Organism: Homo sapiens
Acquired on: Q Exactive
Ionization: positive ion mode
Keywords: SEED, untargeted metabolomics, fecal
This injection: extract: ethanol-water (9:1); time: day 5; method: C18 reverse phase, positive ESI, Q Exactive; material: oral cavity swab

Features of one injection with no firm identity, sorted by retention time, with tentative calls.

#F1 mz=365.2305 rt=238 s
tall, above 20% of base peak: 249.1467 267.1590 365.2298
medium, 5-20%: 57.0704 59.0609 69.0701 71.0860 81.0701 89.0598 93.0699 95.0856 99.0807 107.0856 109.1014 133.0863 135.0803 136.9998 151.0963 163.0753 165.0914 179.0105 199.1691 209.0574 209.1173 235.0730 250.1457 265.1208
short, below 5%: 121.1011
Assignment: Ion formula probably C21H33O5+. A better scan would help confirm this.
Annotated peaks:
57.0704 C4H9+
69.0701 C5H9+
71.0860 C5H11+
81.0701 C6H9+
93.0699 C7H9+
95.0856 C7H11+
99.0807 C6H11O+
107.0856 C8H11+
109.1014 C8H13+
121.1011 C9H13+
135.0803 C9H11O+
151.0963 C6H15O4+
163.0753 C10H11O2+
165.0914 C10H13O2+
199.1691 C12H23O2+
209.1173 C12H17O3+
267.1590 C15H23O4+ (C6H10O lost)
365.2298 precursor

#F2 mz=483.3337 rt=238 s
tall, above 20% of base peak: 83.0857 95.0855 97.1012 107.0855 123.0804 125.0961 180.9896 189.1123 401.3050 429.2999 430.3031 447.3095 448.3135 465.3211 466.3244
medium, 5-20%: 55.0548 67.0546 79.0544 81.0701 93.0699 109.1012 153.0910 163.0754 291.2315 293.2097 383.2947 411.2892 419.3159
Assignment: Ion formula probably C27H47O7+. A better scan would help confirm this.
Annotated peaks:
55.0548 C4H7+
67.0546 C5H7+
79.0544 C6H7+
81.0701 C6H9+
83.0857 C6H11+
93.0699 C7H9+
95.0855 C7H11+
97.1012 C7H13+
107.0855 C8H11+
109.1012 C8H13+
123.0804 C8H11O+
125.0961 C8H13O+
153.0910 C9H13O2+
163.0754 C10H11O2+
189.1123 C9H17O4+
291.2315 C19H31O2+
293.2097 C18H29O3+
383.2947 C26H39O2+
401.3050 C26H41O3+ (CH6O4 lost)
411.2892 C27H39O3+ (H8O4 lost)
419.3159 C26H43O4+ (CH2O2 + H2O lost)
429.2999 C27H41O4+ (3 H2O lost)
447.3095 C27H43O5+ (2 H2O lost)
465.3211 C27H45O6+ (H2O lost)

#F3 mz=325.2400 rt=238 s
tall, above 20% of base peak: 55.0548 57.0704 67.0546 69.0702 71.0858 79.0545 81.0701 83.0857 93.0699 95.0856 97.1012 99.0803 105.0699 107.0856 109.1013 121.1013 123.0804 123.1170 125.0962 135.1166 151.0756 151.1118 167.1431 279.2306 291.1952 307.1901 307.2261 325.2356
Assignment: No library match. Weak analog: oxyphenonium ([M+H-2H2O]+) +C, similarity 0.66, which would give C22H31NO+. Formula: undetermined. By mass alone: 135.1166 C10H15+, 123.1170 C9H15+, 121.1013 C9H13+, 109.1013 C8H13+, 107.0856 C8H11+, 105.0699 C8H9+, 97.1012 C7H13+, 95.0856 C7H11+, 93.0699 C7H9+, 83.0857 C6H11+, 81.0701 C6H9+, 79.0545 C6H7+, 71.0858 C5H11+, 69.0702 C5H9+, 67.0546 C5H7+, 57.0704 C4H9+, 55.0548 C4H7+.

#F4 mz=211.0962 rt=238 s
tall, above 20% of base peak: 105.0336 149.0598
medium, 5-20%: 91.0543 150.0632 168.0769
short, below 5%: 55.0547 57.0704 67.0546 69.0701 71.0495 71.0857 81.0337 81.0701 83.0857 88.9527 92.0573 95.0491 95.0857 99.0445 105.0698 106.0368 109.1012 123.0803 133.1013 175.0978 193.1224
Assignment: [M+H]+ of C11H14O4; a weak lead is 2-(2-Hydroxyethoxy)ethyl benzoate, O=C(OCCOCCO)c1ccccc1 or something close to it.
Ranked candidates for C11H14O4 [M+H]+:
2-(2-Hydroxyethoxy)ethyl benzoate, O=C(OCCOCCO)c1ccccc1 0.43
not listed 0.57
Annotated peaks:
91.0543 C7H7+
95.0857 C7H11+
105.0336 C7H5O+
149.0598 C9H9O2+ (C2H6O2 lost)

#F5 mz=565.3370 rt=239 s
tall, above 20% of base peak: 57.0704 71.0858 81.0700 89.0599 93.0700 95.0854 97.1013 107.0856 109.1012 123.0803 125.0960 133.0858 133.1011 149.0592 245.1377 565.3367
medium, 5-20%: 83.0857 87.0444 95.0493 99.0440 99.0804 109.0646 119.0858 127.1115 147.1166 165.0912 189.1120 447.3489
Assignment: Ion formula probably C29H50NaO9+. Another ion of the same compound would help confirm this.
Annotated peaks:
57.0704 C4H9+
71.0858 C5H11+
81.0700 C6H9+
83.0857 C6H11+
87.0444 C4H7O2+
89.0599 C4H9O2+
93.0700 C7H9+
95.0493 C6H7O+
95.0854 C7H11+
97.1013 C7H13+
99.0440 C5H7O2+
99.0804 C6H11O+
107.0856 C8H11+
109.0646 C7H9O+
109.1012 C8H13+
119.0858 C9H11+
123.0803 C8H11O+
125.0960 C8H13O+
127.1115 C8H15O+
133.0858 C6H13O3+
133.1011 C10H13+
147.1166 C11H15+
149.0592 C9H9O2+
165.0912 C10H13O2+
189.1120 C9H17O4+
447.3489 C28H47O4+
565.3367 precursor

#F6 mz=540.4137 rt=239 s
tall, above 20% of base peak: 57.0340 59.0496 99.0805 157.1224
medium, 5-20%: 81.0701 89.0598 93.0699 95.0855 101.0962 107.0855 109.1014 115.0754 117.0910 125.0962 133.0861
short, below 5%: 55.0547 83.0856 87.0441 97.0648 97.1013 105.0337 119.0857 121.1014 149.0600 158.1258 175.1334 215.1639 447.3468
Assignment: Likely formula C27H54O9 ([M+NH4]+, ion C27H58NO9+). Likely class: Organooxygen compounds. A better scan would help confirm this.
Ranked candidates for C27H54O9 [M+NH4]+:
C=CCOCC(C)OCC(C)OCC(C)OCC(C)OCC(C)OCC(C)OCC(C)OCC(C)O (in silico) 0.16
not listed 0.84
Annotated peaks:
57.0340 C3H5O+
59.0496 C3H7O+
81.0701 C6H9+
89.0598 C4H9O2+
93.0699 C7H9+
95.0855 C7H11+
97.0648 C6H9O+
99.0805 C6H11O+
101.0962 C6H13O+
105.0337 C7H5O+
107.0855 C8H11+
109.1014 C8H13+
115.0754 C6H11O2+
117.0910 C6H13O2+
125.0962 C8H13O+
133.0861 C6H13O3+
149.0600 C9H9O2+
157.1224 C9H17O2+
215.1639 C12H23O3+

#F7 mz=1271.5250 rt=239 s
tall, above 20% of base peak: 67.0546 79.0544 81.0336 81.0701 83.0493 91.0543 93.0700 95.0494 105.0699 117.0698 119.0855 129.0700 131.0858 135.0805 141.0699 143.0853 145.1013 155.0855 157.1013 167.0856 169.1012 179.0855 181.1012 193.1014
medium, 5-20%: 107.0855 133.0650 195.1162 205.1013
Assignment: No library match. Formula: undetermined. By mass alone: 169.1012 C13H13+, 157.1013 C12H13+, 155.0855 C12H11+, 145.1013 C11H13+, 143.0853 C11H11+, 141.0699 C11H9+, 131.0858 C10H11+, 129.0700 C10H9+, 119.0855 C9H11+, 117.0698 C9H9+, 107.0855 C8H11+, 105.0699 C8H9+, 93.0700 C7H9+, 91.0543 C7H7+, 81.0701 C6H9+, 79.0544 C6H7+, 67.0546 C5H7+. Commonly read as 91.0543 (benzyl or tropylium), though other structures fit.

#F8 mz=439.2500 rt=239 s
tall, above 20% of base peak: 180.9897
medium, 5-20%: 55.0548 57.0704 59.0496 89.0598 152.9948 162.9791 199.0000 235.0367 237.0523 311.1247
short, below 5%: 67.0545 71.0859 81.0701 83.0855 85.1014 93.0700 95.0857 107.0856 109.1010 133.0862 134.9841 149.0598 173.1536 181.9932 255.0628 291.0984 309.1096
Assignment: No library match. Formula: undetermined. By mass alone: 89.0598 C4H9O2+, 59.0496 C3H7O+, 57.0704 C4H9+, 55.0548 C4H7+.

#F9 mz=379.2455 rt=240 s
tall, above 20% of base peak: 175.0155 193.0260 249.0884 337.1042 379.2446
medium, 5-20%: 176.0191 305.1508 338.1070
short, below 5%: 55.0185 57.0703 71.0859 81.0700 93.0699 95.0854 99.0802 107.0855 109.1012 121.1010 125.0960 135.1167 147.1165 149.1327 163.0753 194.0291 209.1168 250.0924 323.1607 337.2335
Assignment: Ion formula probably C22H35O5+. A better scan would help confirm this. Some main peaks are unassigned, so the spectrum may be mixed.

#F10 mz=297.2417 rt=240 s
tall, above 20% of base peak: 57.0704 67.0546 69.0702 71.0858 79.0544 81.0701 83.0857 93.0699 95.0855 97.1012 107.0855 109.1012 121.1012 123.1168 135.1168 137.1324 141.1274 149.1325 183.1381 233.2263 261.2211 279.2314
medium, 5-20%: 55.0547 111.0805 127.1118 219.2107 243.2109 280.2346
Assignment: A weak lead: FA 18:1;O2, C18H34O4, [M+H-H2O]+.
Annotated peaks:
55.0547 C4H7+
57.0704 C4H9+
67.0546 C5H7+
69.0702 C5H9+
71.0858 C5H11+
79.0544 C6H7+
81.0701 C6H9+
83.0857 C6H11+
93.0699 C7H9+
95.0855 C7H11+
97.1012 C7H13+
107.0855 C8H11+
109.1012 C8H13+
111.0805 C7H11O+
121.1012 C9H13+
123.1168 C9H15+
127.1118 C8H15O+
135.1168 C10H15+
137.1324 C10H17+
141.1274 C9H17O+
149.1325 C11H17+
183.1381 C11H19O2+
219.2107 C16H27+ (C2H6O3 lost)
233.2263 C17H29+ (CH2O2 + H2O lost)
243.2109 C18H27+ (3 H2O lost)
261.2211 C18H29O+ (2 H2O lost)
279.2314 C18H31O2+ (H2O lost)

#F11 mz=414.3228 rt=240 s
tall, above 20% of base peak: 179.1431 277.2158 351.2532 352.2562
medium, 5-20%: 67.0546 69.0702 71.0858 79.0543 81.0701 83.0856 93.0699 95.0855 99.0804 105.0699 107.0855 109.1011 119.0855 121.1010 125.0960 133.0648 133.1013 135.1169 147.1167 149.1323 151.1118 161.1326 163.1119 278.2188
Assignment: Likely formula C23H40O5 ([M+NH4]+, ion C23H44NO5+). A better scan would help confirm this.
Annotated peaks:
67.0546 C5H7+
69.0702 C5H9+
71.0858 C5H11+
79.0543 C6H7+
81.0701 C6H9+
83.0856 C6H11+
93.0699 C7H9+
95.0855 C7H11+
99.0804 C6H11O+
105.0699 C8H9+
107.0855 C8H11+
109.1011 C8H13+
119.0855 C9H11+
121.1010 C9H13+
125.0960 C8H13O+
133.0648 C9H9O+
133.1013 C10H13+
135.1169 C10H15+
147.1167 C11H15+
149.1323 C11H17+
151.1118 C10H15O+
161.1326 C12H17+
163.1119 C11H15O+
179.1431 C12H19O+
351.2532 C21H35O4+ (C2H9NO lost)

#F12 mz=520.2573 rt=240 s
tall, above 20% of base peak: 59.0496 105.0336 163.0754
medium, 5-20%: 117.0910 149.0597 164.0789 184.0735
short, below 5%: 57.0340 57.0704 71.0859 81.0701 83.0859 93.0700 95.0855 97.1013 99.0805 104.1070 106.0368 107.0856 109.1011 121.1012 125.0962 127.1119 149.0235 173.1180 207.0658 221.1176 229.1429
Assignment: Likely formula C27H34O9 ([M+NH4]+, ion C27H38NO9+). Likely class: Benzene and substituted derivatives. A better scan would help confirm this.
Annotated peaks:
59.0496 C3H7O+
105.0336 C7H5O+
109.1011 C8H13+
117.0910 C6H13O2+
125.0962 C8H13O+
149.0597 C9H9O2+
163.0754 C10H11O2+
221.1176 C13H17O3+

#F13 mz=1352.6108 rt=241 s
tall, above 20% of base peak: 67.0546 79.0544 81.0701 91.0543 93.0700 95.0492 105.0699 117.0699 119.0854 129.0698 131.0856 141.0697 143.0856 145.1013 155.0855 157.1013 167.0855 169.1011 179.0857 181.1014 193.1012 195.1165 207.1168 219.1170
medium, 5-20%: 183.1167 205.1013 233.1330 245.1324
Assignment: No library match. Formula: undetermined. By mass alone: 169.1011 C13H13+, 157.1013 C12H13+, 155.0855 C12H11+, 145.1013 C11H13+, 143.0856 C11H11+, 141.0697 C11H9+, 131.0856 C10H11+, 129.0698 C10H9+, 119.0854 C9H11+, 117.0699 C9H9+, 105.0699 C8H9+, 93.0700 C7H9+, 91.0543 C7H7+, 81.0701 C6H9+, 79.0544 C6H7+, 67.0546 C5H7+. Commonly read as 91.0543 (benzyl or tropylium), though other structures fit.

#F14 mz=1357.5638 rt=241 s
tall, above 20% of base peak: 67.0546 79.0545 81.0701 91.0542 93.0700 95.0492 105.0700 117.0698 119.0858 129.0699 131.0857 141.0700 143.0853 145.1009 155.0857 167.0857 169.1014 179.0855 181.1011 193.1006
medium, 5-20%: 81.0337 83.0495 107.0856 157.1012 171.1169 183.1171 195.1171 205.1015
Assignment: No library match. Formula: undetermined. By mass alone: 171.1169 C13H15+, 169.1014 C13H13+, 157.1012 C12H13+, 155.0857 C12H11+, 145.1009 C11H13+, 143.0853 C11H11+, 141.0700 C11H9+, 131.0857 C10H11+, 129.0699 C10H9+, 119.0858 C9H11+, 117.0698 C9H9+, 107.0856 C8H11+, 105.0700 C8H9+, 93.0700 C7H9+, 91.0542 C7H7+, 81.0701 C6H9+, 79.0545 C6H7+, 67.0546 C5H7+. Commonly read as 91.0542 (benzyl or tropylium), though other structures fit.

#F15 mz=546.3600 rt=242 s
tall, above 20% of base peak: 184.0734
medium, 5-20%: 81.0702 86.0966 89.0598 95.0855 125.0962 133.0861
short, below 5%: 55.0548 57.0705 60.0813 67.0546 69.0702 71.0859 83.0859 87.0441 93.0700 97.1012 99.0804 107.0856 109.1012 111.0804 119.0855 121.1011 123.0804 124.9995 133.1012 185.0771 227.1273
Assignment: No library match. Formula candidates: C35H48NO4+ 0.11. By mass alone: 95.0855 C7H11+, 89.0598 C4H9O2+, 86.0966 C5H12N+, 81.0702 C6H9+.

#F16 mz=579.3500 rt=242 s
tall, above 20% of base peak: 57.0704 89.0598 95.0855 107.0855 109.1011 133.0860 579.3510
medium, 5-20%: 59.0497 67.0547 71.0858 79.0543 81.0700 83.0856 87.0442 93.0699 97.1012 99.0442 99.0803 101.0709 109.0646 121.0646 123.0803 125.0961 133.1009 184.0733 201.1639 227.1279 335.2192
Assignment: Ion formula probably C30H52NaO9+. Another ion of the same compound would help confirm this.
Annotated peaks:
57.0704 C4H9+
59.0497 C3H7O+
67.0547 C5H7+
71.0858 C5H11+
79.0543 C6H7+
81.0700 C6H9+
83.0856 C6H11+
87.0442 C4H7O2+
89.0598 C4H9O2+
93.0699 C7H9+
95.0855 C7H11+
97.1012 C7H13+
99.0442 C5H7O2+
99.0803 C6H11O+
107.0855 C8H11+
109.0646 C7H9O+
109.1011 C8H13+
121.0646 C8H9O+
123.0803 C8H11O+
125.0961 C8H13O+
133.0860 C6H13O3+
133.1009 C10H13+
184.0733 C9H12O4+•
201.1639 C15H21+
227.1279 C12H19O4+
335.2192 C18H32NaO4+
579.3510 precursor

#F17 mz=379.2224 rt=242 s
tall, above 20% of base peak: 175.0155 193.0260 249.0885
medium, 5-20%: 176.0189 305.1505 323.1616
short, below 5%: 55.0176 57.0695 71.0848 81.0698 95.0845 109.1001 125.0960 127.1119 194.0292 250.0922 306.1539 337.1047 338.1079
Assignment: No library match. Formula candidates: C18H36O6P+ 0.14.

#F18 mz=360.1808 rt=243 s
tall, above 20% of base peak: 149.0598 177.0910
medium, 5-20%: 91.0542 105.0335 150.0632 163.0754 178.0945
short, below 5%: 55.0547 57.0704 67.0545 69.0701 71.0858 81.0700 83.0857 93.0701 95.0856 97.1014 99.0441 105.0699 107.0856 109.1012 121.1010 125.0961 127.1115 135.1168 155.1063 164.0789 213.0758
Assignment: Likely formula C20H22O5 ([M+NH4]+, ion C20H26NO5+).
Ranked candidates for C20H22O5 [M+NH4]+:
Di(propylene glycol) dibenzoate, CC(COCC(C)OC(=O)c1ccccc1)OC(=O)c1ccccc1 0.05
O=C(CCc1ccccc1)OCCOCCOC(=O)c1ccccc1 (in silico) 0.05
not listed 0.90
Annotated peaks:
91.0542 C7H7+
105.0335 C7H5O+
149.0598 C9H9O2+
163.0754 C10H11O2+
177.0910 C11H13O2+

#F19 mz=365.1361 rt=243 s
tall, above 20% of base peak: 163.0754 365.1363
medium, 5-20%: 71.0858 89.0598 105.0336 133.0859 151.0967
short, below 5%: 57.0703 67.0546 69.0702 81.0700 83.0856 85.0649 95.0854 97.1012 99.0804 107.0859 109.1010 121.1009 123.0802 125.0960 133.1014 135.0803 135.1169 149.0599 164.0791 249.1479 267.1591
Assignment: [M+Na]+ of C20H22O5; a weak lead is Di(propylene glycol) dibenzoate, CC(COCC(C)OC(=O)c1ccccc1)OC(=O)c1ccccc1 or something close to it. Another ion of the same compound would help confirm this.
Annotated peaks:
57.0703 C4H9+
67.0546 C5H7+
69.0702 C5H9+
71.0858 C5H11+
81.0700 C6H9+
83.0856 C6H11+
85.0649 C5H9O+
95.0854 C7H11+
97.1012 C7H13+
99.0804 C6H11O+
105.0336 C7H5O+
107.0859 C8H11+
109.1010 C8H13+
121.1009 C9H13+
123.0802 C8H11O+
125.0960 C8H13O+
133.1014 C10H13+
135.0803 C9H11O+
135.1169 C10H15+
149.0599 C9H9O2+
151.0967 C6H15O4+
163.0754 C10H11O2+
365.1363 precursor
